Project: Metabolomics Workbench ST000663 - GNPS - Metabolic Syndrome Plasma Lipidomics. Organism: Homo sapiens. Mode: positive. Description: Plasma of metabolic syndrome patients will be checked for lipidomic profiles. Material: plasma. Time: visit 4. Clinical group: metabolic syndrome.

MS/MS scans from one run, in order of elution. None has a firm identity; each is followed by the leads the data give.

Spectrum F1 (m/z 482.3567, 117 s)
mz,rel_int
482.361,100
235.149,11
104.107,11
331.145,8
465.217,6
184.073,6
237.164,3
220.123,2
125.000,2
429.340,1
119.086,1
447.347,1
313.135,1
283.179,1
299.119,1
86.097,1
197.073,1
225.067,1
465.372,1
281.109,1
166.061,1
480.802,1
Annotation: Ion formula C24H53NO6P+; adduct and structure open. Class: Glycerophospholipids. Confidence 0.99.
Fragment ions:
86.097 C5H12N+
104.107 C5H14NO+
119.086 C9H11+
125.000 C2H6O4P+
184.073 C5H15NO4P+
237.164 C18H21+
482.361 precursor

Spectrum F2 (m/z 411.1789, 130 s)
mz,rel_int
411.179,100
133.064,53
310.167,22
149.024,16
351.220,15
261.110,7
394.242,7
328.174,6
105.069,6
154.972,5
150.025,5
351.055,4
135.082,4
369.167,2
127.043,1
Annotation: Tentative composition C24H27O6+. Confidence 0.59.
Fragment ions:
105.069 C8H9+
133.064 C9H9O+
135.082 C9H11O+
149.024 C8H5O3+
411.179 precursor

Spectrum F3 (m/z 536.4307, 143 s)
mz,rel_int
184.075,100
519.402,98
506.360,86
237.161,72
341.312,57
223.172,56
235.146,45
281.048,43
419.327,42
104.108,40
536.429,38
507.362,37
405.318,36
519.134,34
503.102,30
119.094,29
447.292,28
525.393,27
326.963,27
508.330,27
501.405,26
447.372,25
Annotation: Small ions: 104.108 C5H14NO+.

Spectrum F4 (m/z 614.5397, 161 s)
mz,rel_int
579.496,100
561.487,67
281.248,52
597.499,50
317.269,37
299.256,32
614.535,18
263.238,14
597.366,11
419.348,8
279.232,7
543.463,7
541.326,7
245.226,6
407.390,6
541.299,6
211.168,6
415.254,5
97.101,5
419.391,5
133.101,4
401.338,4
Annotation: Likely formula C36H68O6 ([M+NH4]+, ion C36H72NO6+). Confidence 0.86.
Fragment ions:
97.101 C7H13+
133.101 C10H13+
211.168 C13H23O2+
245.226 C18H29+
263.238 C18H31O+
279.232 C18H31O2+
281.248 C18H33O2+
299.256 C18H35O3+
317.269 C18H37O4+
407.390 C27H51O2+
543.463 C32H63O6+ (loss of C4H9N)
561.487 C36H65O4+ (loss of 2 H2O + NH3)
579.496 C36H67O5+ (loss of H2O + NH3)
614.535 precursor

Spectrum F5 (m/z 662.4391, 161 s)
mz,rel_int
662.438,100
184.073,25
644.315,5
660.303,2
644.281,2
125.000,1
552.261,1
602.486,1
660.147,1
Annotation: Tentative composition C34H65NO9P+. Confidence 0.62.
Fragment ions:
125.000 C2H6O4P+
184.073 C5H15NO4P+
662.438 precursor

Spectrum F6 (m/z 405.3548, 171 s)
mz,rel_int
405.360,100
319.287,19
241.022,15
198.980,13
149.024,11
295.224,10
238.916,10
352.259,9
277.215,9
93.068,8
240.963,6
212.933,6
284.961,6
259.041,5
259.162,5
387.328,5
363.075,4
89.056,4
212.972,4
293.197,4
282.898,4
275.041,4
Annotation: Tentative composition C23H49O5+. This ion alone may not settle the call.

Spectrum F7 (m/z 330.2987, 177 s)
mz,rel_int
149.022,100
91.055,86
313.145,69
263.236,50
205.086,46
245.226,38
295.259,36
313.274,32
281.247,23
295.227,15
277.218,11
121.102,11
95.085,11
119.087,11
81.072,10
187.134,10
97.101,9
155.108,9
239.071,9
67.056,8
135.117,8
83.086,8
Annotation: Tentative composition C19H40NO3+. This spectrum alone may not be enough to confirm it.

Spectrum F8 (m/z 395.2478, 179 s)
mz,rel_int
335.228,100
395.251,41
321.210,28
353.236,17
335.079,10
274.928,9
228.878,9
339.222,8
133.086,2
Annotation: Mass differences fit C2H4O2 to 335.228. Candidate ion formulas, none certain: C19H39O6S+ (72% of fragment height).

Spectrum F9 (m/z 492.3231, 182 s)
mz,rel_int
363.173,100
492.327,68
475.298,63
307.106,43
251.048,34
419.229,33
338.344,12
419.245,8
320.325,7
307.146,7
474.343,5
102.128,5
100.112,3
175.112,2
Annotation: Tentative composition C28H47NO4P+. Confidence 0.71.
Fragment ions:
307.146 C17H24O3P+ (loss of C11H23NO)
338.344 C22H44NO+ (loss of C6H3O3P)
363.173 C20H28O4P+ (loss of C8H19N)
475.298 C28H44O4P+ (loss of NH3)
492.327 precursor
Candidates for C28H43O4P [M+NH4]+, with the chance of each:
0.42 bis(2,4-ditert-butylphenyl) hydrogen phosphate, CC(C)(C)c1ccc(OP(=O)(O)Oc2ccc(C(C)(C)C)cc2C(C)(C)C)c(C(C)(C)C)c1
0.03 bis(2,3-ditert-butylphenyl) hydrogen phosphate, CC(C)(C)c1cccc(OP(=O)(O)Oc2cccc(C(C)(C)C)c2C(C)(C)C)c1C(C)(C)C
0.55 something else

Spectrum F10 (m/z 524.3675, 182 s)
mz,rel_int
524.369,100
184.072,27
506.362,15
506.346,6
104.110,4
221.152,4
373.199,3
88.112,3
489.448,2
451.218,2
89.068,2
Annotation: Ion formula C26H55NO7P+; adduct and structure open.

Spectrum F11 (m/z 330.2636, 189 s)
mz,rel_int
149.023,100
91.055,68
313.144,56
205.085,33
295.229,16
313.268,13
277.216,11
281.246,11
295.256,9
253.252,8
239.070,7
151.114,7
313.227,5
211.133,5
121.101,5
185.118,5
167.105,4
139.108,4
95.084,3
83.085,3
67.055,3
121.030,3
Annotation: Ion formula C18H36NO4+; adduct and structure open.

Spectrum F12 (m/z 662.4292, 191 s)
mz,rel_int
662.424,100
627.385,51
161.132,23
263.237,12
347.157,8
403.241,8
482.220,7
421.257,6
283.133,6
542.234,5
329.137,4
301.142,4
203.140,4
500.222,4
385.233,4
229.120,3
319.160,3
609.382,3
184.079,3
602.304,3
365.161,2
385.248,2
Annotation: Tentative composition C37H60NO9+. Confidence 0.62.
Fragment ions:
161.132 C12H17+
263.237 C18H31O+
283.133 C18H19O3+
301.142 C18H21O4+
329.137 C19H21O5+
347.157 C15H25NO8+•
365.161 C19H25O7+
421.257 C24H37O6+
609.382 C37H53O7+ (loss of 2 H2O + NH3)
627.385 C37H55O8+ (loss of H2O + NH3)
662.424 precursor

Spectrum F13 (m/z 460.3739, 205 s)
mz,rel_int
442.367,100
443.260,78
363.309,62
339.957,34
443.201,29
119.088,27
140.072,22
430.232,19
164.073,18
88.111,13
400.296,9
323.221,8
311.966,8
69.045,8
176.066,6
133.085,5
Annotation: Tentative composition C29H50NO3+. This scan alone may not settle the call.

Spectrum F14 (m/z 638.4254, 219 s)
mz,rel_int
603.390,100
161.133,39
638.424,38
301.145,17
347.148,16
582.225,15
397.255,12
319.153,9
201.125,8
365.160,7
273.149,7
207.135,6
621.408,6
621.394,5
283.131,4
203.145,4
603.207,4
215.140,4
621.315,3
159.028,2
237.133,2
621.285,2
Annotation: Likely formula C35H56O9 ([M+NH4]+, ion C35H60NO9+). Confidence 0.90.
Fragment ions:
161.133 C12H17+
273.149 C17H21O3+
283.131 C18H19O3+
301.145 C18H21O4+
319.153 C18H23O5+
347.148 C19H23O6+
365.160 C19H25O7+
603.390 C35H55O8+ (loss of H2O + NH3)
638.424 precursor

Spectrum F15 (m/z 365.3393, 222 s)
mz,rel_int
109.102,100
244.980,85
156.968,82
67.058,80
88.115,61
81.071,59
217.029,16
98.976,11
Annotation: Small ions: 109.102 C8H13+, 81.071 C6H9+.

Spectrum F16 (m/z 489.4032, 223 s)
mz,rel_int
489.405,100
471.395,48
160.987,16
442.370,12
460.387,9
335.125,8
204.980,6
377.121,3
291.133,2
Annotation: Tentative composition C30H53N2O3+. Confidence 0.67.
Fragment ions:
442.370 C29H48NO2+ (loss of CH5NO)
471.395 C30H51N2O2+ (loss of H2O)
489.405 precursor

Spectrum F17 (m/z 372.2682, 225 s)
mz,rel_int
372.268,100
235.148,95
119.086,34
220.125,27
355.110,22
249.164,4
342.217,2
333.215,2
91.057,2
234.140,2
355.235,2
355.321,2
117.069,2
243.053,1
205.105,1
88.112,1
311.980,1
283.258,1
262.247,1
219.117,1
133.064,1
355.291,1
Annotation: Candidate ion formulas, none certain: C27H34N+ (60% of fragment height). If C27H34N+: fragment formulas: 249.164 C19H21+, 235.148 C18H19+, 119.086 C9H11+.

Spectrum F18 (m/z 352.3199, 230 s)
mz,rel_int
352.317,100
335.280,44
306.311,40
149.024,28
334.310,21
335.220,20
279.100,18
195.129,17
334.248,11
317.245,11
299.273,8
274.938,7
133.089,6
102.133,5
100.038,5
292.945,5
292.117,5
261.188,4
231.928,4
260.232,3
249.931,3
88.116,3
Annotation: Mass differences fit H2O to 334.310.

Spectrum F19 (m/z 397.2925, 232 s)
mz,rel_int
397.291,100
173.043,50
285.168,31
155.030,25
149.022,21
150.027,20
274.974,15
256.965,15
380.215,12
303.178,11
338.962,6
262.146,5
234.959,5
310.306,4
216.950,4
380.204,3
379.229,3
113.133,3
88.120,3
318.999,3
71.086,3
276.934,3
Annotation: Small ions: 113.133 C8H17+, 71.086 C5H11+.

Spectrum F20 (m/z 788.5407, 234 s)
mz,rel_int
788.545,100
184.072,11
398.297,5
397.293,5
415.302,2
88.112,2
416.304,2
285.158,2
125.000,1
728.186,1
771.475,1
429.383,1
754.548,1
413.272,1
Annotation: Tentative composition C42H79NO10P+. Class: Glycerophospholipids. Confidence 0.72.
Fragment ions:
88.112 C5H14N+
125.000 C2H6O4P+
184.072 C5H15NO4P+
285.158 C14H23NO5+•
397.293 C23H41O5+
415.302 C30H39O+
416.304 C22H42NO6+
788.545 precursor

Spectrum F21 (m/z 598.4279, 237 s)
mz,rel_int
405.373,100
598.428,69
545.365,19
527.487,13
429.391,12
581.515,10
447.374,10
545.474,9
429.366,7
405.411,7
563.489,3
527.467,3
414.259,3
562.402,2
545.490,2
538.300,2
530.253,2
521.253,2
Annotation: Likely formula C33H56O8 ([M+NH4]+, ion C33H60NO8+). This scan alone may not settle the call. Confidence 0.88.
Fragment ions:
405.373 C27H49O2+ (loss of C6H11NO6)
405.411 C28H53O+ (loss of C5H7NO7)
598.428 precursor
Candidates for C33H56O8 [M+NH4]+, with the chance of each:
0.17 CCCCCCCCCCCCCCCCCCCCCc1cc(O)cc(OC2OC(C(=O)O)C(O)C(O)C2O)c1 (in silico)
0.83 something else

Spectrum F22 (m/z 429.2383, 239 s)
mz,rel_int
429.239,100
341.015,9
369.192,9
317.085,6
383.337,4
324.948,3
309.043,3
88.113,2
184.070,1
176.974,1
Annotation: Tentative composition C24H38KO4+. This ion alone may not settle the call.
